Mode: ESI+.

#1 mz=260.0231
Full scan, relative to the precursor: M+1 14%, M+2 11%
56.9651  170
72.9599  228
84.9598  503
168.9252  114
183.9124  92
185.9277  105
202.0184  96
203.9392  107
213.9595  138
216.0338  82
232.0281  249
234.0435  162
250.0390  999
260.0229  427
Probably not a sample metabolite as such: calcium adduct ion, CaC11H10NO4+. tR 472 s. Energy setting: 32.

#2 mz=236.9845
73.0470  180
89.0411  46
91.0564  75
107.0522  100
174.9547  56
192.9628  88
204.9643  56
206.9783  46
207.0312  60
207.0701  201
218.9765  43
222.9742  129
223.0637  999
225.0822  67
Likely siloxane background ion. The spectrum may be mixed. tR 473 s. Energy setting: 32.

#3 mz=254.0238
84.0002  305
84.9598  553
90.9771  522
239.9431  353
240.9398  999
Likely inorganic or metal-containing ion. tR 473 s. Energy setting: 32.

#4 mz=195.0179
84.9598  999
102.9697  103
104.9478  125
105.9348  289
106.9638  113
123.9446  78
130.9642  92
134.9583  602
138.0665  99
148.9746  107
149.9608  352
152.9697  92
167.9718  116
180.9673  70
Likely inorganic or metal-containing ion. The spectrum may be mixed. tR 477 s. Energy setting: 32.

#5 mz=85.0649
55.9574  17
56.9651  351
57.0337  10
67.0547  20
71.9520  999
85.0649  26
Best ion formula, uncertain: C5H9O+. May be an in-source fragment. The spectrum may be mixed. tR 478 s. Energy setting: 32.

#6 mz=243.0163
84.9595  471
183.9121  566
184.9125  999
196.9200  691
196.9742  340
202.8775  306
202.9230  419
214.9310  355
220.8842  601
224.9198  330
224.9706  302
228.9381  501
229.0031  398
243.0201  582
Likely inorganic or metal-containing ion. The spectrum may be mixed. tR 481 s. Energy setting: 32.

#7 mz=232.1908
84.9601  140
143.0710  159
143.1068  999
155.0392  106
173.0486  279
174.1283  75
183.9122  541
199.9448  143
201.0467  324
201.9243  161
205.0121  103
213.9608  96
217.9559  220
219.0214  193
Best ion formula, uncertain: C12H26NO3+. Much of the strong signal is not assigned to this ion. The spectrum may be mixed. tR 482 s. Energy setting: 32.

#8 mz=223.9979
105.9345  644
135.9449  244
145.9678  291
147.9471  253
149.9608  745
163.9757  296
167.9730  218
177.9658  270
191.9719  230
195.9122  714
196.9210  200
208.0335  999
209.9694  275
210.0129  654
Likely inorganic or metal-containing ion. The spectrum may be mixed. tR 482 s. Energy setting: 32.

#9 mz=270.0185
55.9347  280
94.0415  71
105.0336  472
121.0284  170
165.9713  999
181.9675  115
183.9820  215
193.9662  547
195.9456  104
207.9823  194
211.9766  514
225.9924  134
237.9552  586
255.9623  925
Likely inorganic or metal-containing ion. The spectrum may be mixed. tR 485 s. Energy setting: 32.

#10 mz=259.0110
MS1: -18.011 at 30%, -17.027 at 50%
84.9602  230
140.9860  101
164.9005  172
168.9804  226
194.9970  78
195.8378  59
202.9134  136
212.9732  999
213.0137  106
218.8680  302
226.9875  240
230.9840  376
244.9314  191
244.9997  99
Likely inorganic or metal-containing ion. tR 485 s. Energy setting: 32.

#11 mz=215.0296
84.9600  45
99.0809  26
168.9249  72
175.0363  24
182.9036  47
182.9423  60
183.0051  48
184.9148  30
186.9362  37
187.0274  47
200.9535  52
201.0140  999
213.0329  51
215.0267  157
Formula candidates: C7H7N2O6+ (23% of fragment height). The spectrum may be mixed. tR 485 s. Energy setting: 32.

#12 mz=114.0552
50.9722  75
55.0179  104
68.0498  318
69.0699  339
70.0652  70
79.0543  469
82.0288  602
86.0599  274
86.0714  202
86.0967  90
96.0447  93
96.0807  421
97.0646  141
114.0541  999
C5H8NO2+; most likely C5H7NO2 as [M+H]+. No structure assigned. The spectrum may be mixed. tR 485 s. Energy setting: 32.

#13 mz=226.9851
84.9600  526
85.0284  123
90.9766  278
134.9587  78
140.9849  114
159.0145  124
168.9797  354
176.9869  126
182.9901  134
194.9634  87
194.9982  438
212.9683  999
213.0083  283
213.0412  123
Likely inorganic or metal-containing ion. The spectrum may be mixed. tR 486 s. Energy setting: 32.

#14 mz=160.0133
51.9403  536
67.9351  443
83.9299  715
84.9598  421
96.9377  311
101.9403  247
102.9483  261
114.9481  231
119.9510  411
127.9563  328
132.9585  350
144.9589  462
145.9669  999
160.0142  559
Likely inorganic or metal-containing ion. The spectrum may be mixed. tR 487 s. Energy setting: 32.

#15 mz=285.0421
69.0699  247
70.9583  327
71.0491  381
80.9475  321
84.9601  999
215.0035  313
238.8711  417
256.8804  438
Likely inorganic or metal-containing ion. The spectrum may be mixed. tR 490 s. Energy setting: 32.

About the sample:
Source: Homo sapiens
Instrument: Thermo Q Exactive HF-X Orbitrap
Study design: Pilot study testing the feasibility of untargeted metabolomics on human seminal plasma from a cohort on environmental effects on sperm and development. Samples are grouped by semen quality and live birth outcome, alongside NIST plasma reference material and pooled QC samples.
Run type: standard
Material: NIST SRM 1950 blood plasma
Run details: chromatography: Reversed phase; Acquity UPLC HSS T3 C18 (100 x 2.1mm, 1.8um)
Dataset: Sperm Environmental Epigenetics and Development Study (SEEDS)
